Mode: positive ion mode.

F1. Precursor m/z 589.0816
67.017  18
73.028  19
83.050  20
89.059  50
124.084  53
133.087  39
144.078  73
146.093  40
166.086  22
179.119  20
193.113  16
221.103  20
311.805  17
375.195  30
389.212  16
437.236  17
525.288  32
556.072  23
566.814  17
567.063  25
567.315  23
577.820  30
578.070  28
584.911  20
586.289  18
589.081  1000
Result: No confident formula. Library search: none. It comes off at 13.1 min.

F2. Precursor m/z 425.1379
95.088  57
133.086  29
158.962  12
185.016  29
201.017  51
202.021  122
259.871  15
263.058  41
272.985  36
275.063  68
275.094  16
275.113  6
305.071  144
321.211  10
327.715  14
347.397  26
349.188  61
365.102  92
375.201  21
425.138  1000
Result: Tentative composition C22H26KO6+. Another ion of the same compound would help confirm this. It comes off at 13.3 min.

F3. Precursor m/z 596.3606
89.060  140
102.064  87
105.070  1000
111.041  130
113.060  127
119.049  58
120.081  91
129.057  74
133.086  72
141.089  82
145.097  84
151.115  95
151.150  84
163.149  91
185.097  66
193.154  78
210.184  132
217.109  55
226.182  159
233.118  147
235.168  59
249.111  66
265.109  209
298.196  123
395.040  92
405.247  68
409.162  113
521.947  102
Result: No confident formula. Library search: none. It comes off at 13.4 min.

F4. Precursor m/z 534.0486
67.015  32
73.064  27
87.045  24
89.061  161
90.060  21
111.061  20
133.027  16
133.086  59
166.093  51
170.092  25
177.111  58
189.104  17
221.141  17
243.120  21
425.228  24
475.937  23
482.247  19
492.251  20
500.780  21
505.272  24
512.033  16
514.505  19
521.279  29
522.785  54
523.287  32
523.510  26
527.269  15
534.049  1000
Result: No confident formula. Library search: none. It comes off at 12.9 min.

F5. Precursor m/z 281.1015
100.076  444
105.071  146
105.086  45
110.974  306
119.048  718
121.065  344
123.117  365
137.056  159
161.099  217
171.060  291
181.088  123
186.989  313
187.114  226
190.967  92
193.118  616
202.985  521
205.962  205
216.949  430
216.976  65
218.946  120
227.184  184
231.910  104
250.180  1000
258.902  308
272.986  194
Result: Precursor loses C6H10O5 to 119.048. No confident formula. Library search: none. It comes off at 13.4 min.

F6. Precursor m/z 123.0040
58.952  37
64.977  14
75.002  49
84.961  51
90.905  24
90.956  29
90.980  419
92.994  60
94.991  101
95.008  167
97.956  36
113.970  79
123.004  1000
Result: Precursor loses CO to 95.008, CH2O to 92.994. No confident formula. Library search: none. It comes off at 13.5 min.

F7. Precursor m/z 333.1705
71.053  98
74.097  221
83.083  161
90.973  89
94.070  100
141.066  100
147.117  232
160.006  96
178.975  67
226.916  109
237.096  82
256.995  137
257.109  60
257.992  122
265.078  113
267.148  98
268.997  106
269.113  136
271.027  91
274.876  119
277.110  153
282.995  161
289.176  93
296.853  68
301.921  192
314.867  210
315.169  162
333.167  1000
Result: No confident formula. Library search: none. It comes off at 13.3 min.

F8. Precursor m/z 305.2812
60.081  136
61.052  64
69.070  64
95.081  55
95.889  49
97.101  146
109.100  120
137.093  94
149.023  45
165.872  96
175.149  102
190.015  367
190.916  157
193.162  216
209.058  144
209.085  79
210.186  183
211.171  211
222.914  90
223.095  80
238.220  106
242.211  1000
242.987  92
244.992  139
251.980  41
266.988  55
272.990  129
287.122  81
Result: No confident formula. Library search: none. It comes off at 13.3 min.

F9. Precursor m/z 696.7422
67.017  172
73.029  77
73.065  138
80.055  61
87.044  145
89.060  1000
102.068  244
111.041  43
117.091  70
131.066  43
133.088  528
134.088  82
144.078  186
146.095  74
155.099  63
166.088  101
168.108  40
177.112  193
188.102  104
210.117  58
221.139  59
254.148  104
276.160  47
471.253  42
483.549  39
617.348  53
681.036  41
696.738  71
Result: No confident formula. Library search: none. It comes off at 12.9 min.

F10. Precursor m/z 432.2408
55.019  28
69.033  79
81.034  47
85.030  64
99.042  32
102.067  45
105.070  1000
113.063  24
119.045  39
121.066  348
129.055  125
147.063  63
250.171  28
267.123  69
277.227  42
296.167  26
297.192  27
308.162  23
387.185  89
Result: Tentative composition C24H34NO6+. Confidence 0.85. It comes off at 13.3 min.
Annotated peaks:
  69.033 C4H5O+
  81.034 C5H5O+
  105.070 C8H9+
  129.055 C6H9O3+
  267.123 C14H19O5+ (C10H15NO lost)

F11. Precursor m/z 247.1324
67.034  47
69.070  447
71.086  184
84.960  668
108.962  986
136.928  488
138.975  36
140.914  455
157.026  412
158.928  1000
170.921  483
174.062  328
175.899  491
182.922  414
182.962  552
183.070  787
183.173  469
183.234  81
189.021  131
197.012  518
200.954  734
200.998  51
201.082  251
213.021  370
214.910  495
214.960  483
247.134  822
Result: No confident formula. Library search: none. It comes off at 13.5 min.

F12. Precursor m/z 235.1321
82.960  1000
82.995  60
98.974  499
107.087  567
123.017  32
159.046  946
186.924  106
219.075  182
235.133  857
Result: Tentative composition C12H20NaO3+. Another ion of the same compound would help confirm this. Some main peaks are unassigned, so the spectrum may be mixed. It comes off at 13.5 min.

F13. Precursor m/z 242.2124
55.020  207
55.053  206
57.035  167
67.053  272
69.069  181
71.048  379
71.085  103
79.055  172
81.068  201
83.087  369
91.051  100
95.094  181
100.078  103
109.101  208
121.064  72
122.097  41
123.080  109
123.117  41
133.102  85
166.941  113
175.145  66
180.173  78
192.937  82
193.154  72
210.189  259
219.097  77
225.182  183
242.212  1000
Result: The ion is C14H28NO2+. It comes off at 13.3 min.

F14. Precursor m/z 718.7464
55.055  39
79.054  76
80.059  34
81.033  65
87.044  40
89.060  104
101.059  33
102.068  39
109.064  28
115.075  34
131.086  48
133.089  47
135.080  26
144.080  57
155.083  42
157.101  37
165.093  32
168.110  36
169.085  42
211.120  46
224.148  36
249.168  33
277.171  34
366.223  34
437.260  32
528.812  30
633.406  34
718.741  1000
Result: No confident formula. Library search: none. It comes off at 13.1 min.

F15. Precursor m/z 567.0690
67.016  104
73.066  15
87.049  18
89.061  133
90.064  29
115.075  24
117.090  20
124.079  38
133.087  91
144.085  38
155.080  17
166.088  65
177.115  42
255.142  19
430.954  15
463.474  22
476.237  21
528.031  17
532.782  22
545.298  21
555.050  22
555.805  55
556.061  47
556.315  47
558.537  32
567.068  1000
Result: No confident formula. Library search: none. It comes off at 13.1 min.

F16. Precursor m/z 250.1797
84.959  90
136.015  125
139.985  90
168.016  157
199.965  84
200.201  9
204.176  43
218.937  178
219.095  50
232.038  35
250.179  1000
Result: The ion is C13H25NNaO2+. Another ion of the same compound would help confirm this. It comes off at 13.3 min.

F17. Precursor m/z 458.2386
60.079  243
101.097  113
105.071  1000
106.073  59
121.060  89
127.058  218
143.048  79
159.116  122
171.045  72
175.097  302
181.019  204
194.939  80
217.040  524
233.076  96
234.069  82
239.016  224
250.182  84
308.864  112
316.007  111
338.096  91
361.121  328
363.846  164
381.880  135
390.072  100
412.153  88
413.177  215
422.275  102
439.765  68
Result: No confident formula. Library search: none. It comes off at 13.4 min.

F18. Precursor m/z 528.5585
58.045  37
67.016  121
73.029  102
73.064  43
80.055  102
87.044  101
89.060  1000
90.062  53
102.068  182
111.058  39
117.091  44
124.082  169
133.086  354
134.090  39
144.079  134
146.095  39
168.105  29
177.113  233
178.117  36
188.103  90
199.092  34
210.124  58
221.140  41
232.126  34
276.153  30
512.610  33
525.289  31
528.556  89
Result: No confident formula. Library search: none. It comes off at 12.9 min.

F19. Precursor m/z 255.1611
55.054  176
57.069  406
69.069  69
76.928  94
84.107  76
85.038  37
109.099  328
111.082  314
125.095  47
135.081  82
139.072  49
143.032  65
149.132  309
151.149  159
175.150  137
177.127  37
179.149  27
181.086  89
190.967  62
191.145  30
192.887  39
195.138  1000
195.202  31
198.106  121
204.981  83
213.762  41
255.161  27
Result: C14H23O4+; most likely C14H22O4 as [M+H]+. No structure assigned. This scan alone may not settle the call. Confidence 0.81. It comes off at 13.0 min.
Annotated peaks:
  55.054 C4H7+
  57.069 C4H9+ (C10H14O4 lost)
  69.069 C5H9+ (C9H14O4 lost)
  125.095 C8H13O+ (C6H10O3 lost)
  135.081 C9H11O+ (C5H12O3 lost)
  149.132 C11H17+ (C3H6O4 lost)
  151.149 C11H19+ (C3H4O4 lost)
  175.150 C13H19+ (CH4O4 lost)
  181.086 C10H13O3+ (C4H10O lost)
  195.138 C12H19O2+ (C2H4O2 lost)
  255.161 C14H23O4+ precursor

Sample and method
Organism: Mus musculus
Acquired on: 6545 Q-TOF LC/MS
Material: bronchoalveolar lavage fluid
Health: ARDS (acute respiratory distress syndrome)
Latitude and longitude as deposited: 40.00 N, 83.02 W
Extract: chloroform-methanol-water (1:3:1)
Treatment: LPS, no vesicle treatment
Title: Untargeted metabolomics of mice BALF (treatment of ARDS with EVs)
